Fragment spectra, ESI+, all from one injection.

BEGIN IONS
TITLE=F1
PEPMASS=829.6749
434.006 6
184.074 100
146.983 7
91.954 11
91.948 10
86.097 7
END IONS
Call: Best ion formula, uncertain: C47H94N2O7P+. (p = 0.60). RT 574 s. Energy setting: 27.5.

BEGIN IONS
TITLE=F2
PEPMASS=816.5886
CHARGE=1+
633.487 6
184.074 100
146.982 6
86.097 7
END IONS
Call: Main product ions: 146.982 C2H5NaO4P+, 86.097 C5H12N+. Best ion formula, uncertain: C46H84NNaO7P+. Likely class: Glycerophospholipids. (p = 0.57). RT 494 s. Energy setting: 27.5.

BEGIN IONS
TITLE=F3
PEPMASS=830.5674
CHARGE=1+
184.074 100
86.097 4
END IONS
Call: Fragments: 184.074 C5H15NO4P+, 86.097 C5H12N+. Probably PC 40:8, C48H80NO8P, as [M+H]+. (p = 0.83). RT 431 s. Energy setting: 27.5.

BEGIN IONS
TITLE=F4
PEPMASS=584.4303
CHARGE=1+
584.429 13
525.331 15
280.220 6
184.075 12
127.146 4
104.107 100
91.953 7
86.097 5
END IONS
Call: Low-mass fragments fit 104.107 C5H14NO+. Often a marker: 104.107 (choline); isomers are possible. Tentative formulas, best first: C29H63NO8P+, score 0.31; C36H58NO5+, score 0.30. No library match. RT 275 s. Energy setting: 27.5.

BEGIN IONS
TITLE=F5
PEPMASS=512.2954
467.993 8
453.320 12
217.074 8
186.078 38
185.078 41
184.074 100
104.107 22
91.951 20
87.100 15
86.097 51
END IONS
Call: Low-mass fragments fit 104.107 C5H14NO+, 86.097 C5H12N+. Often a marker: 104.107 (choline); isomers are possible. No formula scored well. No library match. The spectrum may be mixed. RT 199 s. Energy setting: 27.5.

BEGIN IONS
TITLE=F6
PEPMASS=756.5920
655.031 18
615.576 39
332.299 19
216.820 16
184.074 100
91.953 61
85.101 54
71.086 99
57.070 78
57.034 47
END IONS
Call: Precursor loses C2H8NO4P to 615.576. Composition C43H83NO7P+; not identified further. Likely class: Glycerophospholipids. A better scan would help confirm this. (p = 0.95). RT 827 s. Energy setting: 27.5.

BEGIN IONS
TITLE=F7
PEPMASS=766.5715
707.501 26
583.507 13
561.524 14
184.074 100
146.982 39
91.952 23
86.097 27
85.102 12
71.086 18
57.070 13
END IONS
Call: Precursor loses C3H9N to 707.501. Main product ions: 184.074 C5H15NO4P+, 86.097 C5H12N+. Best ion formula, uncertain: C44H81NO7P+. Likely class: Glycerophospholipids. (p = 0.79). RT 632 s. Energy setting: 27.5.

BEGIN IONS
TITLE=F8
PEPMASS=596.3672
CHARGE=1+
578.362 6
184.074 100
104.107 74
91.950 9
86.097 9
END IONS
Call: Fragments: 184.074 C5H15NO4P+, 104.107 C5H14NO+. Tentatively the lipid LPC 24:6 (C32H54NO7P, [M+H]+). (p = 0.58). RT 181 s. Energy setting: 27.5.

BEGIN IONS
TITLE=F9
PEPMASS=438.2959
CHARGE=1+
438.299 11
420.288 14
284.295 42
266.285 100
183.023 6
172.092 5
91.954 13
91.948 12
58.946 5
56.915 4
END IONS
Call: Precursor loses H2O to 420.288. Fragment formulas: 284.295 C18H38NO+, 266.285 C18H36N+. Probably LPE O-16:1, C21H44NO6P, as [M+H]+. (p = 0.90). RT 222 s. Energy setting: 27.5.

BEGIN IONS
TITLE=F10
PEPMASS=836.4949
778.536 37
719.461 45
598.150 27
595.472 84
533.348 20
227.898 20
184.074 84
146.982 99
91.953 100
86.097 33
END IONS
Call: Low-mass fragments fit 86.097 C5H12N+. No formula scored well. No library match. RT 463 s. Energy setting: 27.5.

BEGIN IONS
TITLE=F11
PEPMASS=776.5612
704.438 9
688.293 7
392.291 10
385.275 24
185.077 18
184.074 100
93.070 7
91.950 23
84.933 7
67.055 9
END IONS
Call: Best ion formula, uncertain: C43H80NNaO7P+. This ion alone may not settle the call. (p = 0.64). RT 733 s. Energy setting: 27.5.

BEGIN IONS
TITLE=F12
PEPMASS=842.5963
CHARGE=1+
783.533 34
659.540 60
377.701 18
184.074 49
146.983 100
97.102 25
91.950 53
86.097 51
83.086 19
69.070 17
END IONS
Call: Tentatively the lipid PC O-40:6 (C48H86NO7P, [M+Na]+). This ion alone may not settle the call. (p = 0.51). RT 618 s. Energy setting: 27.5.

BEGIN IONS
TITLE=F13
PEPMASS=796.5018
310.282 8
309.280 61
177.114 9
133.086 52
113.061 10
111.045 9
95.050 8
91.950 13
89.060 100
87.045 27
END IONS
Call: Low-mass fragments fit 111.045 C6H7O2+, 89.060 C4H9O2+, 87.045 C4H7O2+. Often a marker: 89.060 (polyethylene glycol unit); isomers are possible. No formula scored well. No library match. RT 190 s. Energy setting: 27.5.

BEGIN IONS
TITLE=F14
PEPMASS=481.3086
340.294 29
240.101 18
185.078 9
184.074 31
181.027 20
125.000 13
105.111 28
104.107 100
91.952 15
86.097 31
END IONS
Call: Best ion formula, uncertain: C23H47NO7P+. The selected precursor is its M+1 isotope peak. (p = 0.84) The spectrum may be mixed. RT 207 s. Energy setting: 27.5.

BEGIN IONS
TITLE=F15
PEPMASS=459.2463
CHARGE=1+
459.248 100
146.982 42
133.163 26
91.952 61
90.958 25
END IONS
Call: Best ion formula, uncertain: C21H41NaO7P+. RT 228 s. Energy setting: 27.5.

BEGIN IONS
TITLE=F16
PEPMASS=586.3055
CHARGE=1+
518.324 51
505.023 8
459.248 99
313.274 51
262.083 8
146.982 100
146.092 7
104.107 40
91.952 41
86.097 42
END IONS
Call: Low-mass fragments fit 146.092 C5H12N3O2+, 104.107 C5H14NO+, 86.097 C5H12N+. Often a marker: 104.107 (choline), 86.097 (leucine or isoleucine immonium); isomers are possible. No formula scored well. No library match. RT 178 s. Energy setting: 27.5.

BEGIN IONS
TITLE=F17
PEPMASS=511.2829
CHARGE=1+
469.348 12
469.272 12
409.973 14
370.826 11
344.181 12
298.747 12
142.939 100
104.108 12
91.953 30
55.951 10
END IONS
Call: Precursor loses C2H2O to 469.272. Low-mass fragments fit 104.108 C5H14NO+. No formula scored well. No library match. RT 306 s. Energy setting: 27.5.

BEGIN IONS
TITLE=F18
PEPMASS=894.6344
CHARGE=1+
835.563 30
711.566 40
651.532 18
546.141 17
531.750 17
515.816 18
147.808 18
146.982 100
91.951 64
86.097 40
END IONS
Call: Precursor loses C3H9N to 835.563. Probably PC O-44:8, C52H90NO7P, as [M+Na]+. This ion alone may not settle the call. (p = 0.78). RT 723 s. Energy setting: 27.5.

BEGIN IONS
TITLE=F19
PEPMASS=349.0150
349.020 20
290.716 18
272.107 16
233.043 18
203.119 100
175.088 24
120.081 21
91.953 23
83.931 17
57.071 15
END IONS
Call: Low-mass fragments fit 120.081 C8H10N+, 57.071 C4H9+. Often a marker: 120.081 (phenylalanine immonium); isomers are possible. No formula scored well. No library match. RT 149 s. Energy setting: 27.5.

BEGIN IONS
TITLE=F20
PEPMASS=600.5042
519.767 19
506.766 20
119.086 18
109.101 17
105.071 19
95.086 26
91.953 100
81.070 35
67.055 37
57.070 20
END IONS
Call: Low-mass fragments fit 119.086 C9H11+, 109.101 C8H13+, 105.071 C8H9+, 95.086 C7H11+, 81.070 C6H9+, 67.055 C5H7+, 57.070 C4H9+. No formula scored well. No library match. RT 492 s. Energy setting: 27.5.

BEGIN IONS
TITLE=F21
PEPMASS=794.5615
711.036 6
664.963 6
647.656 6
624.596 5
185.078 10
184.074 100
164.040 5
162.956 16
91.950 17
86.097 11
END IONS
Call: Best ion formula, uncertain: C45H79NO8P+. RT 476 s. Energy setting: 27.5.

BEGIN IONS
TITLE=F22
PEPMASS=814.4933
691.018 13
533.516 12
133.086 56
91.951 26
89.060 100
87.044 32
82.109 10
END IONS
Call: Fragment formulas: 133.086 C6H13O3+, 89.060 C4H9O2+, 87.044 C4H7O2+. Ion C35H76NO19+, likely [M+NH4]+ of C35H72O19; structure open. (p = 0.85) The spectrum may be mixed. RT 149 s. Energy setting: 27.5.
Candidates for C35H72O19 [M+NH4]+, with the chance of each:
OCCOCCOCCOCCOCCOCCOCCOCCOCCOCCOCCOCCOCCOCCOCCOCCOCC(O)CO (in silico) 0.08
OCCOCCOCCOCCOCC(COCCOCCOCCO)(COCCOCCOCCOCCO)COCCOCCOCCOCCO 0.05
none of these 0.87

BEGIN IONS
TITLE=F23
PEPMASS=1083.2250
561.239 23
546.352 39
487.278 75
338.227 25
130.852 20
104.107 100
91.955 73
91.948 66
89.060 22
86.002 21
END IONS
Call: Low-mass fragments fit 104.107 C5H14NO+, 89.060 C4H9O2+. Often a marker: 104.107 (choline), 89.060 (polyethylene glycol unit); isomers are possible. No formula scored well. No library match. RT 248 s. Energy setting: 27.5.

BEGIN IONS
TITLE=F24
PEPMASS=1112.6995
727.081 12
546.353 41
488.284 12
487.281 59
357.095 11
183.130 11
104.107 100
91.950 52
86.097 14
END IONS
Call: Low-mass fragments fit 104.107 C5H14NO+, 86.097 C5H12N+. Often a marker: 104.107 (choline); isomers are possible. No formula scored well. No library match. RT 239 s. Energy setting: 27.5.

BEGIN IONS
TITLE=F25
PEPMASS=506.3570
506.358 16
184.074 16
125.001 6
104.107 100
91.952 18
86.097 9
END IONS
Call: Low-mass fragments fit 104.107 C5H14NO+, 86.097 C5H12N+. Often a marker: 104.107 (choline); isomers are possible. Tentative formulas, best first: C26H53NO6P+, score 0.12. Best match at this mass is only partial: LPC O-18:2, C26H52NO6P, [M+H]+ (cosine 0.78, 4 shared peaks). RT 186 s. Energy setting: 27.5.

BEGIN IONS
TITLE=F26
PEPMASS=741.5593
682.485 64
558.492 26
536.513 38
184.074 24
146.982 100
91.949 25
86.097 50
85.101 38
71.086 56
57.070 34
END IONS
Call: Precursor loses C3H9N to 682.485. Best ion formula, uncertain: C41H78N2O7P+. This ion alone may not settle the call. (p = 0.81). RT 615 s. Energy setting: 27.5.

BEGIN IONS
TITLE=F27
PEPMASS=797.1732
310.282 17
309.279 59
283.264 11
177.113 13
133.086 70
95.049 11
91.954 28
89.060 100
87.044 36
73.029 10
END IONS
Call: Low-mass fragments fit 89.060 C4H9O2+, 87.044 C4H7O2+, 73.029 C3H5O2+. Often a marker: 89.060 (polyethylene glycol unit); isomers are possible. No formula scored well. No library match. RT 187 s. Energy setting: 27.5.

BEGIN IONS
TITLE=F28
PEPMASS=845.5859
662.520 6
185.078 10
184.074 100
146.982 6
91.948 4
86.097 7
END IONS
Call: Best ion formula, uncertain: C48H82N2O8P+. This ion alone may not settle the call. (p = 0.56) The spectrum may be mixed. RT 595 s. Energy setting: 27.5.

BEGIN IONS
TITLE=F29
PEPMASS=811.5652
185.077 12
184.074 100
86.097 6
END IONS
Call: Best ion formula, uncertain: C45H81NO9P+. The spectrum may be mixed. RT 725 s. Energy setting: 27.5.

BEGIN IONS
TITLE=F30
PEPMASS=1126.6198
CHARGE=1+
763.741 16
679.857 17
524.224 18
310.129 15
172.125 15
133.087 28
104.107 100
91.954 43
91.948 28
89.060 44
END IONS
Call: Low-mass fragments fit 104.107 C5H14NO+, 89.060 C4H9O2+. Often a marker: 104.107 (choline), 89.060 (polyethylene glycol unit); isomers are possible. No formula scored well. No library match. RT 157 s. Energy setting: 27.5.

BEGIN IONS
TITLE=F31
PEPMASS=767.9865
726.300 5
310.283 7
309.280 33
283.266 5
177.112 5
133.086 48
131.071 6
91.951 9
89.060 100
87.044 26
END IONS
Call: Low-mass fragments fit 89.060 C4H9O2+, 87.044 C4H7O2+. Often a marker: 89.060 (polyethylene glycol unit); isomers are possible. No formula scored well. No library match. The spectrum may be mixed. RT 178 s. Energy setting: 27.5.

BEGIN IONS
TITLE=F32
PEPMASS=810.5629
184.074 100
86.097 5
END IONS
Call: Assigned ions: 184.074 C5H15NO4P+, 86.097 C5H12N+. Ion C45H81NO9P+, likely [M+H]+ of C45H80NO9P; structure open. (p = 0.72) The spectrum may be mixed. RT 728 s. Energy setting: 27.5.

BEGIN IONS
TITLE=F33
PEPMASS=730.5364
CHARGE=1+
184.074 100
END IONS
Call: Ion C40H77NO8P+, likely [M+H]+ of C40H76NO8P; structure open. (p = 0.88). RT 441 s. Energy setting: 27.5.

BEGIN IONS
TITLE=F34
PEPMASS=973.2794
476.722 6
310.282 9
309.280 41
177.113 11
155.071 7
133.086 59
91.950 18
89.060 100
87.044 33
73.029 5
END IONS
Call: Low-mass fragments fit 89.060 C4H9O2+, 87.044 C4H7O2+, 73.029 C3H5O2+. Often a marker: 89.060 (polyethylene glycol unit); isomers are possible. No formula scored well. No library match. The spectrum may be mixed. RT 169 s. Energy setting: 27.5.

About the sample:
Species: Mus musculus
Instrument: Thermo Q Exactive Orbitrap
Treatment: vehicle
Material: blood plasma
Medium: control diet
Sample: chromatography: Reversed phase; Thermo Acclaim C30 (150 x 2.1mm,3um); sample source: Plasma; diet: ctrl
Project: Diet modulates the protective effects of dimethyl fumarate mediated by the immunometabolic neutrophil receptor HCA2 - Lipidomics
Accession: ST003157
